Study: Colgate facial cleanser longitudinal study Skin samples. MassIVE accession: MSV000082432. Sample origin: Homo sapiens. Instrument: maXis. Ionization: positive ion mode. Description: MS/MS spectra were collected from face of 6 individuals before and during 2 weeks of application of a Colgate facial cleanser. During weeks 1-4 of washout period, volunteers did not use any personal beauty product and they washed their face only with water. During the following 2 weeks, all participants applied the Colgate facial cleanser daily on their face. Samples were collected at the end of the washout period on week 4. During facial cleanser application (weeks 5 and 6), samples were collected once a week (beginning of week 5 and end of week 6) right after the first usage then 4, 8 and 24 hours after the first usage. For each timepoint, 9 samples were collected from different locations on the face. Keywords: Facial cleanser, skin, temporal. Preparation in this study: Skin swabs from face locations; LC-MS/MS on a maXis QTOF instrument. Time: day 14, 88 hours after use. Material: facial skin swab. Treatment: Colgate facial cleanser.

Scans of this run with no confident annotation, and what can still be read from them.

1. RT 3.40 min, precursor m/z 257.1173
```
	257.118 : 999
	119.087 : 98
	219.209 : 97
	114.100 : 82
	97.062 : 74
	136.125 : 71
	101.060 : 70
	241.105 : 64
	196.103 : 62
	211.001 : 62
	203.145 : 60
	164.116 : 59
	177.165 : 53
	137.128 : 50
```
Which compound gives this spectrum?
Best ion formula, uncertain: C11H22NaO3S+. Another ion of the same compound would help confirm this.

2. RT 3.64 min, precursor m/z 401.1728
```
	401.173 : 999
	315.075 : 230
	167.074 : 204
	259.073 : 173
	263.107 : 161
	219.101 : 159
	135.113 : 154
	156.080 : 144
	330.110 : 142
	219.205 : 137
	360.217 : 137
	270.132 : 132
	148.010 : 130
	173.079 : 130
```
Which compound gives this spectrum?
Candidate ion formulas, none certain: C18H29N2O6S+, score 0.27. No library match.

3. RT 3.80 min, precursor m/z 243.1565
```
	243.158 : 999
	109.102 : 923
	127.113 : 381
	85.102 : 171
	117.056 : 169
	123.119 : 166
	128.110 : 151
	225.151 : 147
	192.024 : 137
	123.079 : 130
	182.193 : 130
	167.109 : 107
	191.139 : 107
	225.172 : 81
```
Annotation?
Best ion formula, uncertain: C13H23O4+. This scan alone may not settle the call.

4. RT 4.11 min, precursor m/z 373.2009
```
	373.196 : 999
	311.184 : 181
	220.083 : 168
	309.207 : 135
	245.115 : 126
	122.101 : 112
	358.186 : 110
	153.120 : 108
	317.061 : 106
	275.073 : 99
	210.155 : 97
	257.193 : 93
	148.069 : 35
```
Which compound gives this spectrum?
Best ion formula, uncertain: C20H30NaO5+. Another ion of the same compound would help confirm this.

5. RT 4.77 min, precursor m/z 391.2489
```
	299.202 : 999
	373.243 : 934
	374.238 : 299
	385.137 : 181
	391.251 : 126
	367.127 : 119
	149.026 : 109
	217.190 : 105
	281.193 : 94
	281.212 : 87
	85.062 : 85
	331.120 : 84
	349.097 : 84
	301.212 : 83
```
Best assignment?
Formula: undetermined. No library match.

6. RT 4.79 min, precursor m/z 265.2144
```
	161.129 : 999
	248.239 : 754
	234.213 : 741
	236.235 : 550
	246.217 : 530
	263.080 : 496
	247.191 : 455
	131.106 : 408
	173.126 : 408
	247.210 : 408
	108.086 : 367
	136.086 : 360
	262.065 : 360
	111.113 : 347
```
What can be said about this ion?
Best ion formula, uncertain: C17H29O2+. This scan alone may not settle the call. Much of the strong signal is not assigned to this ion.

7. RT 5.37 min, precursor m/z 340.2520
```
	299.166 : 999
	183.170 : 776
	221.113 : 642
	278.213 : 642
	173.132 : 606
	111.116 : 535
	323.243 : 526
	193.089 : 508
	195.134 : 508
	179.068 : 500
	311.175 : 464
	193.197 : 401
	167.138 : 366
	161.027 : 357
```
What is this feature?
Low-mass fragments fit 111.116 C8H15+. Formula: undetermined. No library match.

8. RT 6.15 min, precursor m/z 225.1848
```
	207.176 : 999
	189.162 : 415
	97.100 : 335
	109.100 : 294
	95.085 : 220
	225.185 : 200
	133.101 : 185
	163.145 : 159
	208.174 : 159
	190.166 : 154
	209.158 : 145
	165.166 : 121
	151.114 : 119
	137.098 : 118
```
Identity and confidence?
Best ion formula, uncertain: C14H25O2+. This scan alone may not settle the call.

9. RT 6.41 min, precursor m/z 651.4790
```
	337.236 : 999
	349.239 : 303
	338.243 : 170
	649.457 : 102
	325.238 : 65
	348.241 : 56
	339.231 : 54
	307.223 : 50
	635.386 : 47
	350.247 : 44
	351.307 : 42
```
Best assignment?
Best ion formula, uncertain: C36H68NaO8+. Another ion of the same compound would help confirm this.
Fragment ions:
339.231 = C23H31O2+
325.238 = C19H33O4+

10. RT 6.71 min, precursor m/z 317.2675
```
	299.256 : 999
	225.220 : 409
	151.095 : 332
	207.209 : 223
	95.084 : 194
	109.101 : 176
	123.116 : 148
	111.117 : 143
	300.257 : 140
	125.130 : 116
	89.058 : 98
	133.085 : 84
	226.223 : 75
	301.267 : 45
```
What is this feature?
Probably MG 15:0, C18H36O4, as [M+H]+.
Fragment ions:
299.256 = C18H35O3+
225.220 = C15H29O+
207.209 = C15H27+
151.095 = C6H15O4+
123.116 = C9H15+
111.117 = C8H15+
109.101 = C8H13+
95.084 = C7H11+

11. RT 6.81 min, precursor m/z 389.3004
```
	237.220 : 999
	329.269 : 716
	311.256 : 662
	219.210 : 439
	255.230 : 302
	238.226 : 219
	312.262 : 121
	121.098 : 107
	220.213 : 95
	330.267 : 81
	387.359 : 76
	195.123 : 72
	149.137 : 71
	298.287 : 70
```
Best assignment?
Candidate ion formulas, none certain: C20H41N2O5+, score 0.19. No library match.

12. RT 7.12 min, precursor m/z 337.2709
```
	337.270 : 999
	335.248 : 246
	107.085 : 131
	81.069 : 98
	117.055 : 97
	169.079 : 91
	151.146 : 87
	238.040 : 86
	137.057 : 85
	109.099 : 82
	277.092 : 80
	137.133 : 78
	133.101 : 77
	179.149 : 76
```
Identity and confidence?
Low-mass fragments fit 137.133 C10H17+, 133.101 C10H13+, 107.085 C8H11+. Formula: undetermined. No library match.

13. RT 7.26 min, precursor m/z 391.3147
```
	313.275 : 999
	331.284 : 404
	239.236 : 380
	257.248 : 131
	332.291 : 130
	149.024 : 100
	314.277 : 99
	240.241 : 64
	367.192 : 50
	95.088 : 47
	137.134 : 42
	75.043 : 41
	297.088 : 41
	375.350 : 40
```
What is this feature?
Candidate ion formulas, none certain: C20H43N2O5+, score 0.40. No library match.

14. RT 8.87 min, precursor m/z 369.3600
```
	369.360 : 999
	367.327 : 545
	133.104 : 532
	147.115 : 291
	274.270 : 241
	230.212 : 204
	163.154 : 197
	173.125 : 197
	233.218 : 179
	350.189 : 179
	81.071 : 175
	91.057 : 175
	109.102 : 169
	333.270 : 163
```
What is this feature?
Low-mass fragments fit 163.154 C6H19N4O+, 109.102 C8H13+, 81.071 C6H9+. Formula: undetermined. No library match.

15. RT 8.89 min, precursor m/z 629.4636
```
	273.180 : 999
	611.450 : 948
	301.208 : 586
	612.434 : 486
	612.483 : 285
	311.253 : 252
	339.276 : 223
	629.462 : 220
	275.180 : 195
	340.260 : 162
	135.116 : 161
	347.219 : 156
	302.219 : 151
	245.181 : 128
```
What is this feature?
Best ion formula, uncertain: C36H61N4O5+.
Fragment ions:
629.462 = precursor
612.434 = C36H58N3O5+
611.450 = C36H59N4O4+
347.219 = C21H31O4+
301.208 = C15H29N2O4+
275.180 = C21H23+
273.180 = C13H25N2O4+
135.116 = C10H15+
